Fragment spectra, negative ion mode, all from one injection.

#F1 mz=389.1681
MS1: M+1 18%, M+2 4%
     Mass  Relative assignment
  59.0135      1000 C2H3O2-
  64.9838        83
  65.0875        85
  70.9109       105
  72.9148       100
  78.9585       288
 116.9722       100
 145.0982        99 C6H13N2O2-
 159.1631        88
 189.0876       580 C7H13N2O4-
 199.0717       114 C8H11N2O4-
 210.1546       103
 225.8318       109
 310.8057       150
 371.1559       165 C15H23N4O7-
 389.1701       214 precursor
Identity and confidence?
C15H25N4O8-; most likely C15H26N4O8 as [M-H]-. No structure assigned. This scan alone may not settle the call. Estimated probability 0.93. tR 6.5 min. Collision energy 35.
Chance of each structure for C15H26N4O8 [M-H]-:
- 0.40 alanyl-gamma-glutamyl-meso-diaminopimelic acid, CC(N)C(=O)NC(CCC(=O)NC(CCCC(N)C(=O)O)C(=O)O)C(=O)O
- 0.16 CC(N)C(=O)NC(CCC(=O)O)C(=O)NC(CCCC(N)C(=O)O)C(=O)O
- 0.44 other

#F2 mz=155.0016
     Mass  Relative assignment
  59.0135      1000 C2H3O2-
  78.9587        62
What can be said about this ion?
Best ion formula, uncertain: C3H7O5S-. The call may need more than this one scan. Estimated probability 0.80. tR 6.6 min. Collision energy 35.
Chance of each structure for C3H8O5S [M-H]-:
- 0.45 LLQ, O=S(=O)(O)CC(O)CO
- 0.03 2,2-dihydroxypropane-1-sulfonic acid, CC(O)(O)CS(=O)(=O)O
- 0.52 other

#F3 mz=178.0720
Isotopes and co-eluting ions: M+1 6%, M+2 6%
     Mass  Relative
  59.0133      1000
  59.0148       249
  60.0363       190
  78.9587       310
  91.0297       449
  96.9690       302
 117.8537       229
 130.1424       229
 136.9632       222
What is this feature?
C6H12NO5-; most likely C6H13NO5 as [M-H]-. No structure assigned. Much of the strong signal is not assigned to this ion. tR 6.6 min. Collision energy 35.

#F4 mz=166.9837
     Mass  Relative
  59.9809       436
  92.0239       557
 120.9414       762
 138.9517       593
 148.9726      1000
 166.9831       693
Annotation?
Reads as inorganic or metal-containing ion. Estimated probability 0.65. tR 6.7 min. Collision energy 35.

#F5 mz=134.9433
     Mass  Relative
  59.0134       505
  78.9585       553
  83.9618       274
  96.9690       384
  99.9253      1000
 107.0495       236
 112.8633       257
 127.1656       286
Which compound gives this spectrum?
Reads as inorganic or metal-containing ion. Estimated probability 0.80. The spectrum may be mixed. tR 6.7 min. Collision energy 35.

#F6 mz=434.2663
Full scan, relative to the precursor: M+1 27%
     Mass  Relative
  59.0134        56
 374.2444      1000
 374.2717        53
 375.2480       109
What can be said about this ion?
Precursor loses C2H4O2 to 374.2444. Ranked ion formulas (unconfirmed): C23H36N3O5- 0.33. tR 6.7 min. Collision energy 35.

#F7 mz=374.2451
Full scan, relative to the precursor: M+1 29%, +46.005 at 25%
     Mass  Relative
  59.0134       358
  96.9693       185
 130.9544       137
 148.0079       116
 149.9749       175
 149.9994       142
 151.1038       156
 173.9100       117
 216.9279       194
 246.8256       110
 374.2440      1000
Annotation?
Best ion formula, uncertain: C21H32N3O3-. Another ion of the same compound would help confirm this. tR 6.8 min. Collision energy 35.

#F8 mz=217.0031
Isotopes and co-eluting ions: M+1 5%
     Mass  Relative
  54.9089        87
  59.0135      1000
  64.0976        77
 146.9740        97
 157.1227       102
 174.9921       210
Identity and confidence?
Precursor loses C2H2O to 174.9921. Ranked ion formulas (unconfirmed): C4H11O6P2- 0.19. tR 6.8 min. Collision energy 35.

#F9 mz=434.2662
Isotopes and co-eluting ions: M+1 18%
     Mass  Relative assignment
  59.0133       122 C2H3O2-
 141.0161        58
 236.8603        68
 374.2443      1000 C21H32N3O3-
 375.2491        43
Identity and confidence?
Best ion formula, uncertain: C23H36N3O5-. The call may need more than this one scan. Estimated probability 0.66. tR 7.0 min. Collision energy 35.
Chance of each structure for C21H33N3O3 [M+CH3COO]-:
- 0.31 CC(C)(C)C(=O)Nc1cc(NC(=O)C(C)(C)C)cc(NC(=O)C(C)(C)C)c1
- 0.69 other

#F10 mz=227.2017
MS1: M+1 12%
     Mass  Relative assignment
  59.0135      1000 C2H3O2-
 116.8806        48
 127.0008        79
 166.9833       113
 227.2012       482 precursor
Annotation?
C14H27O2-; most likely C14H28O2 as [M-H]-. No structure assigned. Estimated probability 0.78. tR 7.2 min. Collision energy 35.
Chance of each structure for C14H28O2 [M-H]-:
- 0.25 Dodecyl acetate, CCCCCCCCCCCCOC(C)=O
- 0.75 other

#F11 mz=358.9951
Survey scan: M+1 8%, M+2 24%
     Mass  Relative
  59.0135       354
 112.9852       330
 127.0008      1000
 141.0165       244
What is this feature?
Probably not a sample metabolite as such: salt cluster ion, C8H9O8F3Na3-. Estimated probability 0.96. tR 7.3 min. Collision energy 35.

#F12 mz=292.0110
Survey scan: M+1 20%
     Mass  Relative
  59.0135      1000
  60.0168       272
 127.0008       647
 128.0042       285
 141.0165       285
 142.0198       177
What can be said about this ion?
Best ion formula, uncertain: C7H14Cl2N2O4P-. What was isolated is the M+1 isotope of that ion. tR 7.4 min. Collision energy 35.

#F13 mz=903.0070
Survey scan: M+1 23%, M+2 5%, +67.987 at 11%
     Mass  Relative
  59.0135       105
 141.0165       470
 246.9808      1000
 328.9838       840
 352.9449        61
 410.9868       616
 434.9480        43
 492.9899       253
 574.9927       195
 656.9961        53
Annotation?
Probably not a sample metabolite as such: salt cluster ion, C20H33O24Na9K-. Estimated probability 0.76. tR 7.5 min. Collision energy 35.

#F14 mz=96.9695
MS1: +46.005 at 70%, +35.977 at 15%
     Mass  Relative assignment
  60.9928       259
  78.9587      1000    O3P-
  96.9691        53 precursor
Which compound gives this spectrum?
The ion is H2O4P-. Possibly formed in the source. Estimated probability 0.97. tR 7.6 min. Collision energy 35.

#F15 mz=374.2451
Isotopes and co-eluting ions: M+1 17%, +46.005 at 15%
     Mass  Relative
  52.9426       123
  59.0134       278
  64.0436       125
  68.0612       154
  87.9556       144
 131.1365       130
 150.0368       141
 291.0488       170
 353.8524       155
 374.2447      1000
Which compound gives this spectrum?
Best ion formula, uncertain: C21H32N3O3-. Another ion of the same compound would help confirm this. tR 8.8 min. Collision energy 35.

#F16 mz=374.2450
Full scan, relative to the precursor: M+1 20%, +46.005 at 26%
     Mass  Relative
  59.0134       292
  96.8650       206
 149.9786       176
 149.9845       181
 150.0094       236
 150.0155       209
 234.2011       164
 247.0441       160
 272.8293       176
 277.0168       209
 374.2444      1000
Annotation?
Best ion formula, uncertain: C21H32N3O3-. Another ion of the same compound would help confirm this. Much of the strong signal is not assigned to this ion. tR 9.2 min. Collision energy 35.

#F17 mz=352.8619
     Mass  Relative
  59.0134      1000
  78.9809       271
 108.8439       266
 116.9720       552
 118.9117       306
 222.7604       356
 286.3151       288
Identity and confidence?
Reads as inorganic or metal-containing ion. Estimated probability 0.65. tR 9.4 min. Collision energy 35.

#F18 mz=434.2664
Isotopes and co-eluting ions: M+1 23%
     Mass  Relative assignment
  59.0134        61 C2H3O2-
 116.9721        42
 374.2444      1000 C21H32N3O3-
 375.2470        73
Which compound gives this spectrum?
Best ion formula, uncertain: C23H36N3O5-. This scan alone may not settle the call. Estimated probability 0.87. tR 9.6 min. Collision energy 35.

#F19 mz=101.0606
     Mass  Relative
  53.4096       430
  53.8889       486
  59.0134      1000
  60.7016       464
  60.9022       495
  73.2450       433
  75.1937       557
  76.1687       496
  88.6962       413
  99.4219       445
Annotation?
The ion is C5H9O2-. This scan alone may not settle the call. Much of the strong signal is not assigned to this ion. The spectrum may be mixed. tR 9.7 min. Collision energy 35.

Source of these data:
Sample origin: Vibrio cholerae
Instrument: Thermo Fusion Orbitrap
Strain: N16961 background
Method: hilic neg
Material: bacterial cells
Sample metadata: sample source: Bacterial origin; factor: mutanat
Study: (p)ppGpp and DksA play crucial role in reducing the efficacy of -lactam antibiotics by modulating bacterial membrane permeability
